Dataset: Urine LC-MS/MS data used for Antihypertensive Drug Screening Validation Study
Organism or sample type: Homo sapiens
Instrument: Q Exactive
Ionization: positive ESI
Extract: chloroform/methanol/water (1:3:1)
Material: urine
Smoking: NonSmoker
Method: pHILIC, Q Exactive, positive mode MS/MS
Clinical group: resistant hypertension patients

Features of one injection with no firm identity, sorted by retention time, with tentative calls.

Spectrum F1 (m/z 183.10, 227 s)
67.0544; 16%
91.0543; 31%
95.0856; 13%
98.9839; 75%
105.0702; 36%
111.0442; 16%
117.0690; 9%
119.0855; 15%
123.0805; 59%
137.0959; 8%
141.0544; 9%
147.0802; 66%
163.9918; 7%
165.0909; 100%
Fragments with one fitting formula: 141.0544 C7H9O3+, 137.0959 C9H13O+, 123.0805 C8H11O+, 119.0855 C9H11+, 111.0442 C6H7O2+, 105.0702 C8H9+, 95.0856 C7H11+, 91.0543 C7H7+, 67.0544 C5H7+. Commonly read as 91.0543 (benzyl or tropylium), though other structures fit.

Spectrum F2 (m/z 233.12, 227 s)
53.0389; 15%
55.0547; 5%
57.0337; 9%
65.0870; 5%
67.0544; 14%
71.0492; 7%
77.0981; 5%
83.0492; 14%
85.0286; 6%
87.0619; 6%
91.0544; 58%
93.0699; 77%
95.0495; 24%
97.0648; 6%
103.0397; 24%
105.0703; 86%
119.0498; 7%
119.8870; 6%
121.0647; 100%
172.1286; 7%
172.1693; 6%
Fragments with one fitting formula: 97.0648 C6H9O+, 85.0286 C4H5O2+, 83.0492 C5H7O+, 71.0492 C4H7O+, 67.0544 C5H7+, 57.0337 C3H5O+, 55.0547 C4H7+, 53.0389 C4H5+.

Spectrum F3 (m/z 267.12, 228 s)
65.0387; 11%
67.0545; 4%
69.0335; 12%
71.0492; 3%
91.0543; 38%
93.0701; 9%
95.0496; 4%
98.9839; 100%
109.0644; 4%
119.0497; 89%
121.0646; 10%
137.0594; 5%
Fragments with one fitting formula: 93.0701 C7H9+, 91.0543 C7H7+, 69.0335 C4H5O+, 65.0387 C5H5+. Commonly read as 91.0543 (benzyl or tropylium), though other structures fit.

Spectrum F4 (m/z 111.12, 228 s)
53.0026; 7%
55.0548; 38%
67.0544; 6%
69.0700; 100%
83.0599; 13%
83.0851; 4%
No annotation.

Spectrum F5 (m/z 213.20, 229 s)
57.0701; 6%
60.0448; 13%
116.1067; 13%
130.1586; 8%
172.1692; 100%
No confident match or formula.

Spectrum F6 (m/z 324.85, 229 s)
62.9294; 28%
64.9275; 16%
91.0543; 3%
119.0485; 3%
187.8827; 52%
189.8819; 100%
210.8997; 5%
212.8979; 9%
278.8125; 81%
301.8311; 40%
Reads as inorganic or metal-containing ion. (p = 0.80)

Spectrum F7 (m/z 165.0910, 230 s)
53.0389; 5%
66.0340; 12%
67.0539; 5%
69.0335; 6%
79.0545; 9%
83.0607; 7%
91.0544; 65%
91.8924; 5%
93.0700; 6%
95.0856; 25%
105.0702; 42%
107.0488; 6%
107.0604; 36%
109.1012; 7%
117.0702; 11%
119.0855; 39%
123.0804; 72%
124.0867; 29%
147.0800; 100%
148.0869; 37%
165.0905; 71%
Fragments with one fitting formula: 148.0869 C8H10N3+, 124.0867 C6H10N3+, 123.0804 C8H11O+, 119.0855 C9H11+, 117.0702 C9H9+, 109.1012 C8H13+, 107.0604 C6H7N2+, 107.0488 C7H7O+, 105.0702 C8H9+, 95.0856 C7H11+, 93.0700 C7H9+, 91.0544 C7H7+, 79.0545 C6H7+, 69.0335 C4H5O+, 67.0539 C5H7+, 53.0389 C4H5+. Commonly read as 91.0544 (benzyl or tropylium), though other structures fit.

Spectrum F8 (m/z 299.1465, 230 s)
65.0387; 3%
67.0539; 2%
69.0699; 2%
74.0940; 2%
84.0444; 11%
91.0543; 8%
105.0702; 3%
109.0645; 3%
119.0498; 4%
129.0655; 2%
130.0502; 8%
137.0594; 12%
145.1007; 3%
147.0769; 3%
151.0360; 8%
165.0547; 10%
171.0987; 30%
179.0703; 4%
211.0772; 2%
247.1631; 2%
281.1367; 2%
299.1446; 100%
Fragments with one fitting formula: 147.0769 C5H11N2O3+, 109.0645 C7H9O+, 105.0702 C8H9+, 91.0543 C7H7+, 84.0444 C4H6NO+, 69.0699 C5H9+, 67.0539 C5H7+, 65.0387 C5H5+. Commonly read as 91.0543 (benzyl or tropylium), 84.0444 (glutamate or glutamine fragment), though other structures fit.

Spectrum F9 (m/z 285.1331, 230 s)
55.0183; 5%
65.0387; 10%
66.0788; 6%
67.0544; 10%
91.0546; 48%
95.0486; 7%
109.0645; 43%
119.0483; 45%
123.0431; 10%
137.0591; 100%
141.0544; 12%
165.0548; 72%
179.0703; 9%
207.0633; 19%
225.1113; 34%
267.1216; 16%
Fragments with one fitting formula: 141.0544 C7H9O3+, 109.0645 C7H9O+, 91.0546 C7H7+, 67.0544 C5H7+, 65.0387 C5H5+, 55.0183 C3H3O+. Commonly read as 91.0546 (benzyl or tropylium), though other structures fit.

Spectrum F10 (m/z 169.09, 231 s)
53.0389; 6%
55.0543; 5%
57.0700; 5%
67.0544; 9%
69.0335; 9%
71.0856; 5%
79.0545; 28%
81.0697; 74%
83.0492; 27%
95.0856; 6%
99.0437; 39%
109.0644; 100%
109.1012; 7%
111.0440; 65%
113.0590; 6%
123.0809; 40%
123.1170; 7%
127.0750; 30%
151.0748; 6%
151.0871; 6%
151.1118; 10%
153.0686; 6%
No confident match or formula.

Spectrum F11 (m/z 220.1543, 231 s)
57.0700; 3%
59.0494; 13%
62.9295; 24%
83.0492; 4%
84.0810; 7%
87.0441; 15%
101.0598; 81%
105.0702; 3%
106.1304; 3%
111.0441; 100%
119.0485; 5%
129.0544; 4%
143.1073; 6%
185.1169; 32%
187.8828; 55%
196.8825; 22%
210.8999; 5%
Fragments with one fitting formula: 143.1073 C8H15O2+, 101.0598 C5H9O2+, 87.0441 C4H7O2+, 84.0810 C5H10N+, 59.0494 C3H7O+.

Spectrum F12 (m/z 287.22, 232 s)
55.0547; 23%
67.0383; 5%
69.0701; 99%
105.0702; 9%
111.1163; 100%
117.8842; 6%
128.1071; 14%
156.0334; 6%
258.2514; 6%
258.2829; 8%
Fragments with one fitting formula: 69.0701 C5H9+, 55.0547 C4H7+.

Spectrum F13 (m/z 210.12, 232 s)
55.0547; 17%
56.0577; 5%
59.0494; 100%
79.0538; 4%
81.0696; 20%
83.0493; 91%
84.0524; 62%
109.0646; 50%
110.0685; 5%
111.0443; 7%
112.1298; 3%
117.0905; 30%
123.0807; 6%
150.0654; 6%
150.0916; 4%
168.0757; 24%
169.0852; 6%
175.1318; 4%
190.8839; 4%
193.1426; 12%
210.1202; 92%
Fragments with one fitting formula: 83.0493 C5H7O+, 81.0696 C6H9+, 59.0494 C3H7O+, 55.0547 C4H7+.

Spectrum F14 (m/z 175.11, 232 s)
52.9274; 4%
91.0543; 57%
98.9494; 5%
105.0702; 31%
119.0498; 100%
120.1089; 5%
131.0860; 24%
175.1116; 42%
Fragments with one fitting formula: 131.0860 C10H11+, 105.0702 C8H9+, 91.0543 C7H7+. Commonly read as 91.0543 (benzyl or tropylium), though other structures fit.

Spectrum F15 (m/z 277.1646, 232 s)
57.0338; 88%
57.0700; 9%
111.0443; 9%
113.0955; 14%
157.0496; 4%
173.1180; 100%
Fragments with one fitting formula: 57.0700 C4H9+, 57.0338 C3H5O+.

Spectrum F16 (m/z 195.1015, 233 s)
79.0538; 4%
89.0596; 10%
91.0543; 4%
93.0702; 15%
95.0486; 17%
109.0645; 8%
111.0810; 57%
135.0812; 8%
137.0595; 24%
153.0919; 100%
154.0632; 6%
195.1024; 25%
Fragments with one fitting formula: 111.0810 C7H11O+, 109.0645 C7H9O+, 93.0702 C7H9+, 89.0596 C4H9O2+.

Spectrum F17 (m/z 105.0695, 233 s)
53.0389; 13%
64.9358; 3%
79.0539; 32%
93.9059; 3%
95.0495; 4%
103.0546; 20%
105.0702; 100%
Fragments with one fitting formula: 103.0546 C8H7+, 79.0539 C6H7+, 53.0389 C4H5+.

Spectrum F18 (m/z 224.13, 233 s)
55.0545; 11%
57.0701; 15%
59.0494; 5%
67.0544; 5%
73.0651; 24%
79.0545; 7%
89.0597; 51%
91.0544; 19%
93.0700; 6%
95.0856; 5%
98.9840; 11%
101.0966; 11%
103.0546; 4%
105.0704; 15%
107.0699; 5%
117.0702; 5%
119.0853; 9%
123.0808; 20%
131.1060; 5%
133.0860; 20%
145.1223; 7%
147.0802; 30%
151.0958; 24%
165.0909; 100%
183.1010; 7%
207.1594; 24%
Fragments with one fitting formula: 145.1223 C8H17O2+, 133.0860 C6H13O3+, 123.0808 C8H11O+, 117.0702 C9H9+, 107.0699 C4H11O3+, 105.0704 C8H9+, 101.0966 C6H13O+, 93.0700 C7H9+, 91.0544 C7H7+, 89.0597 C4H9O2+, 79.0545 C6H7+, 73.0651 C4H9O+, 67.0544 C5H7+, 59.0494 C3H7O+, 57.0701 C4H9+, 55.0545 C4H7+. Commonly read as 133.0860 (polyethylene glycol unit), 91.0544 (benzyl or tropylium), 89.0597 (polyethylene glycol unit), though other structures fit.

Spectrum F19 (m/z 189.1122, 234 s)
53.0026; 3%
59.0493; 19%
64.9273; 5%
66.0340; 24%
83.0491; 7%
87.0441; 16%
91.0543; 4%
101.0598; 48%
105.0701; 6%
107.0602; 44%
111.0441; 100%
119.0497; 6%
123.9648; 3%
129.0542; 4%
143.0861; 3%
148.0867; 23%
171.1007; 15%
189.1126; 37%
Fragments with one fitting formula: 148.0867 C8H10N3+, 107.0602 C6H7N2+, 101.0598 C5H9O2+, 87.0441 C4H7O2+, 83.0491 C5H7O+, 66.0340 C4H4N+, 59.0493 C3H7O+.
